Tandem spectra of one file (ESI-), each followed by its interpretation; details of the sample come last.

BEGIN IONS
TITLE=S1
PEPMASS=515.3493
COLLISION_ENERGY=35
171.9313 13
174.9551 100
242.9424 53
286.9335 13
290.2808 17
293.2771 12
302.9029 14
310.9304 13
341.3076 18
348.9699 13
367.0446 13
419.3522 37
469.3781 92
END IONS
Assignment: Tentative composition C29H52ClO5-. Another ion of the same compound would help confirm this. Some main peaks are unassigned, so the spectrum may be mixed. Observed at 3.4 min.

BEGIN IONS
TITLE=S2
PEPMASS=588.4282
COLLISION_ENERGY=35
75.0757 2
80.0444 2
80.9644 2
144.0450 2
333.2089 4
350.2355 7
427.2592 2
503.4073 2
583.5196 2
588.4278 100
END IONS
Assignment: Ion C32H62NO6S-, likely [M-H]- of C32H63NO6S; structure open. Likely class: Fatty Acyls. A better scan would help confirm this. (p = 0.92). Observed at 3.4 min.
Annotated peaks: 588.4278 precursor | 503.4073 C32H55O4- (H7NO2S lost) | 350.2355 C17H36NO4S- | 333.2089 C17H33O4S- | 144.0450 C9H6NO- | 80.9644 HO3S-
Chance of each structure for C32H63NO6S [M-H]-: 0.30 CC(C)CCCCCCCCCCCC(O)C(CS(=O)(=O)O)NC(=O)C(=O)CCCCCCCCCCC(C)C | 0.24 CCCCCC=CCCCCCCC(O)C(=O)NC(CS(=O)(=O)O)C(O)CCCCCCCCCCCCCC | 0.46 not listed

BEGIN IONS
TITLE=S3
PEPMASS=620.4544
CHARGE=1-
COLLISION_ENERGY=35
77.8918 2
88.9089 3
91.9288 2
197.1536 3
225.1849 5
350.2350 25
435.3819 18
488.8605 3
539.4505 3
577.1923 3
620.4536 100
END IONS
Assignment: Tentative formulas, best first: C33H66NO7S-, score 0.22. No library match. Observed at 3.4 min.

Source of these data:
Organism: Homo sapiens
MS platform: Obitrap ID-X Tribrid
Study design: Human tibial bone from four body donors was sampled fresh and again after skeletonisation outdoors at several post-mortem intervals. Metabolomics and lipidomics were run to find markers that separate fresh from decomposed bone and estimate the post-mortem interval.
Time: 872 days post-mortem
Material: tibial bone
Clinical group: deceased body donor
Decomposition stage: Skeletonised
Method: HILIC, negative ESI, metabolomics
Title: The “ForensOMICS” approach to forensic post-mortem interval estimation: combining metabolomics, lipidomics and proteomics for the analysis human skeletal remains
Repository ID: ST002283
